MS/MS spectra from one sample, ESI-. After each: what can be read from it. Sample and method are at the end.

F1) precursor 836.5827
152.9955 | 2.9 (C3H6O5P-) / 223.0016 | 2.3 (C6H8O7P-) / 241.0118 | 9.0 (C6H10O8P-) / 255.2325 | 4.0 (C16H31O2-) / 283.2433 | 2.8 (C21H31-) / 283.2645 | 8.7 (C18H35O2-) / 303.2334 | 3.0 (C20H31O2-) / 327.2335 | 4.7 / 331.2644 | 2.9 (C22H35O2-) / 419.2578 | 15.6 / 420.2612 | 3.9 / 581.3111 | 9.7 / 582.3147 | 2.8 / 749.5139 | 5.7 (C43H74O8P-) / 750.5201 | 3.5 (C46H73NO5P-) / 751.5279 | 3.5 (C43H76O8P-) / 766.5409 | 11.3 (C43H77NO8P-) / 836.5932 | 100.0
Likely formula C47H84NO9P ([M-H]-, ion C47H83NO9P-). A better scan would help confirm this. Estimated probability 0.70. The spectrum may be mixed. Observed at 601 s.
Possible structures for C47H84NO9P [M-H]- (probability): CCCCCCCCC=CCC=CCC=CCC=CCCC(=O)OC(COC(=O)CCCCCCCCCCCCCCCCC)COP(=O)(O)OCC(N)C(C)=O, p=0.11 | other, p=0.89

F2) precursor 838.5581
152.9955 | 1.4 (C3H6O5P-) / 223.0015 | 1.4 (C6H8O7P-) / 241.0117 | 5.9 (C6H10O8P-) / 255.2329 | 4.2 (C16H31O2-) / 283.2435 | 1.8 (C21H31-) / 283.2650 | 5.6 (C18H35O2-) / 284.2684 | 1.1 / 303.2334 | 4.0 (C20H31O2-) / 327.2334 | 3.0 / 331.2643 | 2.2 (C22H35O2-) / 419.2570 | 5.1 / 420.2616 | 2.5 / 528.3112 | 0.9 (C27H47NO7P-) / 581.3111 | 4.1 / 582.3150 | 2.0 / 750.5179 | 0.9 / 751.5295 | 2.3 (C43H76O8P-) / 752.5340 | 1.1 / 766.5421 | 12.2 / 767.5459 | 5.6 / 768.5556 | 6.3 (C43H79NO8P-) / 838.5577 | 100.0 (C46H81NO10P- precursor)
Tentative composition C46H81NO10P-. A better scan would help confirm this. Estimated probability 0.90. Observed at 601 s.

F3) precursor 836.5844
152.9957 | 1.4 (C3H6O5P-) / 223.0014 | 0.9 (C6H8O7P-) / 241.0117 | 4.2 (C6H10O8P-) / 255.2328 | 1.9 (C16H31O2-) / 283.2435 | 1.2 (C21H31-) / 283.2650 | 4.4 (C18H35O2-) / 284.2678 | 1.0 / 327.2336 | 1.9 / 331.2640 | 1.4 (C22H35O2-) / 419.2575 | 8.1 / 420.2609 | 2.0 / 437.2681 | 1.5 / 581.3117 | 4.4 / 582.3154 | 1.5 / 749.5149 | 2.6 (C43H74O8P-) / 750.5165 | 1.4 (C46H73NO5P-) / 751.5305 | 4.7 (C43H76O8P-) / 752.5340 | 2.2 / 766.5426 | 3.4 (C43H77NO8P-) / 836.5845 | 100.0 (C47H83NO9P- precursor)
Likely formula C47H84NO9P ([M-H]-, ion C47H83NO9P-). Estimated probability 0.75. The spectrum may be mixed. Observed at 603 s.
Possible structures for C47H84NO9P [M-H]- (probability): CCCCCCCCC=CCC=CCC=CCC=CCCC(=O)OC(COC(=O)CCCCCCCCCCCCCCCCC)COP(=O)(O)OCC(N)C(C)=O, p=0.18 | other, p=0.82
